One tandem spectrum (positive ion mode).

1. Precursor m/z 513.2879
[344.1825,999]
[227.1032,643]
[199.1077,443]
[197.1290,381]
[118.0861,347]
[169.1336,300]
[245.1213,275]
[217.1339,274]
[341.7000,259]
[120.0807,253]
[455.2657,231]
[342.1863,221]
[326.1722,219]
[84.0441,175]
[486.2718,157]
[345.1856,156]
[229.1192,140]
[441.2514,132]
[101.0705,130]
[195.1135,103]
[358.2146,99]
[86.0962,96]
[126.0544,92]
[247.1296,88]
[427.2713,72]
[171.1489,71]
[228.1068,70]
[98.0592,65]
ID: Low-mass fragments fit 120.0807 C8H10N+, 118.0861 C5H12NO2+, 101.0705 C4H9N2O+, 86.0962 C5H12N+, 84.0441 C4H6NO+. Retention 2.7 min.

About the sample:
Organism listed for the study: Homo sapiens
MS platform: maXis
Setting: aerobic
Method: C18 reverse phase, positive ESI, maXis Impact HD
Strain: Streptococcus sp. OBRC6
Medium: brain heart infusion broth
Material: culture supernatant
Extract: SPE, 100% methanol elution
Study: HMP cultures full set
